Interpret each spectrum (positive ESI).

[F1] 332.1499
strong (>30%): 149.0591 [C9H9O2+ (*CCOC(=O)c1ccccc1)] 105.0332 [C7H5O+ benzoyl]
medium (5-30%): 106.0526 100.9924 150.0666 215.0249 248.9153 238.9027 242.9350 193.9787 296.1938 295.2013
weak (<5%): 306.8891 221.1163 [C13H17O3+]
Call: [M+NH4]+ of C18H18O5: Diethylene glycol dibenzoate, O=C(OCCOCCOC(=O)c1ccccc1)c1ccccc1. Class: Benzene and substituted derivatives. This scan alone may not settle the call. Estimated probability 0.91. tR 1.9 min.
Possible structures for C18H18O5 [M+NH4]+ (probability): Diethylene glycol dibenzoate, O=C(OCCOCCOC(=O)c1ccccc1)c1ccccc1 (0.91) | none of these (0.09)

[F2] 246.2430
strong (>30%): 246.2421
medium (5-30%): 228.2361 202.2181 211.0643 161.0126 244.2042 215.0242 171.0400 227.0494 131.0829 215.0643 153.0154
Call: Composition C14H32NO2+; not identified further. This scan alone may not settle the call. tR 4.6 min.

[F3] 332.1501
strong (>30%): 149.0598 [C9H9O2+ (*CCOC(=O)c1ccccc1)]
medium (5-30%): 105.0323 150.0614 313.2058 215.0554 211.0624 220.9421 186.9218
weak (<5%): 205.0656 [C15H9O+] 207.1702 219.9106 285.8930 219.0992 277.1938
Call: [M+NH4]+ of C18H18O5, probably Diethylene glycol dibenzoate, O=C(OCCOCCOC(=O)c1ccccc1)c1ccccc1. Class: Benzene and substituted derivatives. This scan alone may not settle the call. Estimated probability 0.84. tR 3.4 min.
Possible structures for C18H18O5 [M+NH4]+ (probability): Diethylene glycol dibenzoate, O=C(OCCOCCOC(=O)c1ccccc1)c1ccccc1 (0.84) | none of these (0.16)

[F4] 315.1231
strong (>30%): 149.0588 [C9H9O2+] 105.0326 [C7H5O+]
medium (5-30%): 150.0642 167.0200 106.0355 275.1581 134.9703 189.9298 223.8799 213.9221
weak (<5%): 77.0386 [C6H5+] 276.1591 232.8961 197.8843
Call: Tentatively Diethylene glycol dibenzoate, O=C(OCCOCCOC(=O)c1ccccc1)c1ccccc1 (C18H18O5, [M+H]+). Class: Benzene and substituted derivatives. This scan alone may not settle the call. Estimated probability 0.68. tR 0.0 min.
Possible structures for C18H18O5 [M+H]+ (probability): Diethylene glycol dibenzoate, O=C(OCCOCCOC(=O)c1ccccc1)c1ccccc1 (0.68) | none of these (0.32)

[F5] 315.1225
strong (>30%): 149.0601 [C9H9O2+] 105.0331 [C7H5O+]
medium (5-30%): 106.0395 131.0010 234.0636 255.0930 203.0630 266.9431
weak (<5%): 113.9584 140.9290 154.9438 248.9917 176.9763 233.0775
Call: Tentatively Diethylene glycol dibenzoate, O=C(OCCOCCOC(=O)c1ccccc1)c1ccccc1 (C18H18O5, [M+H]+). This scan alone may not settle the call. Estimated probability 0.51. tR 4.3 min.
Possible structures for C18H18O5 [M+H]+ (probability): Diethylene glycol dibenzoate, O=C(OCCOCCOC(=O)c1ccccc1)c1ccccc1 (0.51) | 2-[2-(2-benzoyloxyethoxy)ethyl]benzoic acid, O=C(OCCOCCc1ccccc1C(=O)O)c1ccccc1 (0.04) | none of these (0.45)

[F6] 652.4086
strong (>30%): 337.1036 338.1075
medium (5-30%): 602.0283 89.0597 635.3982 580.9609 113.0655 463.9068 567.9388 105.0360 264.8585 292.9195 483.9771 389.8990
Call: Composition C28H62NO15+; not identified further. This scan alone may not settle the call. tR 3.5 min.

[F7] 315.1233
strong (>30%): 149.0600 [C9H9O2+ (*CCOC(=O)c1ccccc1)] 105.0329 [C7H5O+ benzoyl]
medium (5-30%): 150.0640 108.0461 106.0419 206.9722 105.0565 259.0255 313.2012 281.9002 167.0209 238.9769 213.9550 224.8642
Call: [M+H]+ of C18H18O5, probably Diethylene glycol dibenzoate, O=C(OCCOCCOC(=O)c1ccccc1)c1ccccc1. This scan alone may not settle the call. Estimated probability 0.87. tR 2.7 min.
Possible structures for C18H18O5 [M+H]+ (probability): Diethylene glycol dibenzoate, O=C(OCCOCCOC(=O)c1ccccc1)c1ccccc1 (0.87) | none of these (0.13)

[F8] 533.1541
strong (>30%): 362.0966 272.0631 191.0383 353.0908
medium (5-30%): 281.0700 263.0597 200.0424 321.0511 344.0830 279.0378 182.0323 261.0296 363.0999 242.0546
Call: Formula candidates: C20H29N4O11S+ 0.12. Neutral losses: C6H12O6 to 353.0908. tR 0.3 min.

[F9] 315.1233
strong (>30%): 149.0597 [C9H9O2+ (*CCOC(=O)c1ccccc1)] 105.0350
medium (5-30%): 150.0629 106.0354 183.0354 239.1348 149.1566 106.0588 293.1608 151.0737 195.0132 216.9566 278.9679
weak (<5%): 181.0039
Call: [M+H]+ of C18H18O5, probably Diethylene glycol dibenzoate, O=C(OCCOCCOC(=O)c1ccccc1)c1ccccc1. This scan alone may not settle the call. Estimated probability 0.87. tR 4.9 min.
Possible structures for C18H18O5 [M+H]+ (probability): Diethylene glycol dibenzoate, O=C(OCCOCCOC(=O)c1ccccc1)c1ccccc1 (0.87) | none of these (0.13)

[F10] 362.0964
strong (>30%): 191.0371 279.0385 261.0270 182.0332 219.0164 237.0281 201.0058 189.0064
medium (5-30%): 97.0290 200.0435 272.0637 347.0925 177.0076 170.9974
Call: Neutral losses: C6H10O5 to 200.0435, C6H12O6 to 182.0332. Small ions: 97.0290 C5H5O2+. tR 0.3 min.

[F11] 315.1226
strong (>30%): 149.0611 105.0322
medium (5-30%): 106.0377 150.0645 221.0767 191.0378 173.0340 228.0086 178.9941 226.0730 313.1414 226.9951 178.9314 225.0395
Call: Composition C18H19O5+; not identified further. This scan alone may not settle the call. tR 0.6 min.

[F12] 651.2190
strong (>30%): 337.1028
medium (5-30%): 338.1046 622.0289 165.0067 163.9268 404.8920 173.0804 [C8H13O4+] 342.0202 340.1065 623.0306 524.6050 539.3373 325.2065 514.8926
Call: Tentatively Diethylene glycol dibenzoate, O=C(OCCOCCOC(=O)c1ccccc1)c1ccccc1 (C18H18O5, [2M+Na]+). Another ion of the same compound would help confirm this. Estimated probability 0.67. tR 2.4 min.

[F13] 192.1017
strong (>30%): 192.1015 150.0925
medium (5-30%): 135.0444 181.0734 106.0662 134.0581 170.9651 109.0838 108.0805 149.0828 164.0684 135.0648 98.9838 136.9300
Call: Composition C11H14NO2+; not identified further. tR 2.4 min.

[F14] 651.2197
strong (>30%): 337.1040 [C18H18NaO5+]
medium (5-30%): 338.1086 622.0299 315.8905 453.8062 441.0699 456.9528 430.9886 572.9717 149.0613 570.1983 339.1205 [C18H20NaO5+] 500.9617 630.1187
Call: Tentative composition C36H36NaO10+. Estimated probability 0.57. tR 4.4 min.

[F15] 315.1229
strong (>30%): 149.0605 [C9H9O2+] 105.0346
medium (5-30%): 150.0608 133.9328 197.0421 128.9491 198.9164 186.9461 303.0696 254.9607 199.0567 197.0070 106.0761 295.0802
Call: Likely Diethylene glycol dibenzoate, O=C(OCCOCCOC(=O)c1ccccc1)c1ccccc1 or a close isomer (C18H18O5, [M+H]+). This scan alone may not settle the call. Estimated probability 0.71. tR 5.4 min.
Possible structures for C18H18O5 [M+H]+ (probability): Diethylene glycol dibenzoate, O=C(OCCOCCOC(=O)c1ccccc1)c1ccccc1 (0.34) | 2-[2-(2-benzoyloxyethoxy)ethyl]benzoic acid, O=C(OCCOCCc1ccccc1C(=O)O)c1ccccc1 (0.03) | none of these (0.63)

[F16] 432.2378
strong (>30%): 119.0858 [C9H11+] 135.0793 107.0845 [C8H11+]
medium (5-30%): 91.0571 129.0556 108.0928 120.0881 131.0013 129.0705 [C10H9+] 260.9586 136.0849 167.0223 415.2005 416.2125
Call: Composition C24H34NO6+; not identified further. This scan alone may not settle the call. Estimated probability 0.97. tR 5.8 min.

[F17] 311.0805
strong (>30%): 156.0766 [C6H10N3O2+ (*Nc1cc(OC)nc(OC)n1)] 108.0443 [C6H6NO+]
medium (5-30%): 156.0111 [C6H6NO2S+ (*S(=O)(=O)c1ccc(N)cc1)] 311.0803 [C12H15N4O4S+ precursor] 245.1029 [C12H13N4O2+ (loss of H2O2S)] 173.0581 [C9H7N3O+•] 154.0613 [C6H8N3O2+ (*Nc1cc(OC)nc(OC)n1)] 92.0498 [C6H6N+ (*c1ccc(N)cc1)] 230.0792 218.0224 [C6H8N3O4S+ (*S(=O)(=O)Nc1cc(OC)nc(OC)n1)] 155.0677 157.0795 141.0527
weak (<5%): 127.0497 [C5H7N2O2+]
Call: [M+H]+ of C12H14N4O4S, probably Sulfadimethoxine, COc1cc(NS(=O)(=O)c2ccc(N)cc2)nc(OC)n1. Class: Benzene and substituted derivatives. Estimated probability 0.79. tR 3.8 min.
Possible structures for C12H14N4O4S [M+H]+ (probability): Sulfadimethoxine, COc1cc(NS(=O)(=O)c2ccc(N)cc2)nc(OC)n1 (0.79) | sulphamoprine, COc1cc(OC)nc(NS(=O)(=O)c2ccc(N)cc2)n1 (0.09) | Sulfadoxine, COc1ncnc(NS(=O)(=O)c2ccc(N)cc2)c1OC (0.05) | none of these (0.07)

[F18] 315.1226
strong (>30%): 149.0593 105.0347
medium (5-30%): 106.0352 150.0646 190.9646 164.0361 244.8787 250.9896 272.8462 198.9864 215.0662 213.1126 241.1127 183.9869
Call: Composition C18H19O5+; not identified further. This scan alone may not settle the call. tR 1.6 min.

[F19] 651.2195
strong (>30%): 337.1069 [C20H17O5+]
medium (5-30%): 338.1070 468.9877 441.0033 408.9843 438.3574 398.9810 331.0164 519.0428 249.0487 468.4271 632.9263 492.9311 428.9722
Call: Tentative composition C36H36NaO10+. Estimated probability 0.64. tR 3.8 min.

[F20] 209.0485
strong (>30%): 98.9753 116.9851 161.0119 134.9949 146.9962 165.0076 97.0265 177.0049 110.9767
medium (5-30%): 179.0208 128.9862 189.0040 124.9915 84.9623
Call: Probably not a sample metabolite as such: calcium adduct ion, CaC6H16NO2Cl+. Estimated probability 0.73. tR 0.2 min.

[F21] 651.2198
strong (>30%): 337.1024
medium (5-30%): 338.1096 [C27H14+•] 537.4579 452.9888 253.9640 339.1129 529.7710 602.0430 622.0375 210.1294 412.8997 484.4058 562.6033 573.8222
Call: [2M+Na]+ of C18H18O5, probably Diethylene glycol dibenzoate, O=C(OCCOCCOC(=O)c1ccccc1)c1ccccc1. Another ion of the same compound would help confirm this. Estimated probability 0.78. tR 3.3 min.

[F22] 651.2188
strong (>30%): 337.1040 [C18H18NaO5+]
medium (5-30%): 338.1090 622.0372 135.1169 [C10H15+] 227.0031 [C5H7O10+] 337.0650 391.0815 [C22H15O7+] 215.0172 [C6H8NaO7+] 446.8673 615.0239 277.1038 [C13H18NaO5+] 450.7650 443.1072 565.9669
Call: Tentatively Diethylene glycol dibenzoate, O=C(OCCOCCOC(=O)c1ccccc1)c1ccccc1 or a related isomer (C18H18O5, [2M+Na]+). Another ion of the same compound would help confirm this. Estimated probability 0.61. tR 5.4 min.

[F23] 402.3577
strong (>30%): 283.2621 [C18H35O2+]
medium (5-30%): 284.2664 215.0239 347.9996 247.9268 369.1671 185.0079 212.9151 292.9187 132.9280 250.0074 288.9296 180.9896 316.9789
Call: Tentative composition C23H48NO4+. Estimated probability 0.79. tR 7.1 min.

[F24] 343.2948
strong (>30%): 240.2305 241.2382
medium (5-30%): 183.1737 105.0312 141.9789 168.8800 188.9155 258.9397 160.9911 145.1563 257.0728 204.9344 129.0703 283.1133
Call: Composition C19H39N2O3+; not identified further. This scan alone may not settle the call. tR 5.2 min.

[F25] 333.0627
strong (>30%): 149.0599 [C9H9O2+] 105.0340 [C7H5O+] 333.0612 [C12H14N4NaO4S+ precursor]
medium (5-30%): 331.2101 314.2115 150.0719 311.0800 301.0057 107.0877 228.9272 224.8825 193.0298 [C8H10NaO2S+] 156.0148 216.9835
Call: Tentatively Sulfadimethoxine, COc1cc(NS(=O)(=O)c2ccc(N)cc2)nc(OC)n1 (C12H14N4O4S, [M+Na]+). Class: Benzene and substituted derivatives. Another ion of the same compound would help confirm this. Estimated probability 0.53. tR 3.9 min.

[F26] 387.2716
strong (>30%): 205.1324 [C12H17N2O+] 178.1196 [C9H17NNaO+]
medium (5-30%): 206.1320 370.8713 115.9618 351.9697 324.9953
weak (<5%): 215.9795 179.1284 [C9H15N4+] 223.1355 180.1226 270.0056 142.9822 222.1096
Call: Tentative composition C20H36N4NaO2+. Estimated probability 0.55. tR 3.6 min.

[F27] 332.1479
strong (>30%): 149.0589 [C9H9O2+] 105.0333 [C7H5O+]
medium (5-30%): 313.2065 211.0703 228.0116 150.0636 295.2005 269.0850 254.9305
weak (<5%): 312.9058 157.0213 187.0320 268.9600 247.0778
Call: Tentatively Diethylene glycol dibenzoate, O=C(OCCOCCOC(=O)c1ccccc1)c1ccccc1 or a related isomer (C18H18O5, [M+NH4]+). Estimated probability 0.54. tR 2.7 min.
Possible structures for C18H18O5 [M+NH4]+ (probability): Diethylene glycol dibenzoate, O=C(OCCOCCOC(=O)c1ccccc1)c1ccccc1 (0.45) | none of these (0.55)

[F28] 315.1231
strong (>30%): 149.0600 [C9H9O2+ (*CCOC(=O)c1ccccc1)] 105.0331 [C7H5O+ benzoyl]
medium (5-30%): 106.0384 269.0888 297.1656 246.9104 130.9983 [C4H3O5+] 218.0313 258.0709 150.0684 201.0152 158.9308 215.9299 229.9326
Call: [M+H]+ of C18H18O5, probably Diethylene glycol dibenzoate, O=C(OCCOCCOC(=O)c1ccccc1)c1ccccc1. Estimated probability 0.71. tR 3.2 min.
Possible structures for C18H18O5 [M+H]+ (probability): Diethylene glycol dibenzoate, O=C(OCCOCCOC(=O)c1ccccc1)c1ccccc1 (0.71) | none of these (0.29)

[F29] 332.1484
strong (>30%): 149.0595 [C9H9O2+ (*CCOC(=O)c1ccccc1)] 105.0321
medium (5-30%): 106.0344 150.0576 194.9588 199.1011 258.8773 257.9378 295.1935 315.2140 328.9284
weak (<5%): 246.9166 211.9165
Call: [M+NH4]+ of C18H18O5: Diethylene glycol dibenzoate, O=C(OCCOCCOC(=O)c1ccccc1)c1ccccc1. Class: Benzene and substituted derivatives. This scan alone may not settle the call. Estimated probability 0.91. tR 1.4 min.
Possible structures for C18H18O5 [M+NH4]+ (probability): Diethylene glycol dibenzoate, O=C(OCCOCCOC(=O)c1ccccc1)c1ccccc1 (0.91) | none of these (0.09)

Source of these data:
Acquired on: maXis
Run type: blank
Method: positive ESI, C18 RP-UPLC, maXis Impact, methanol blank
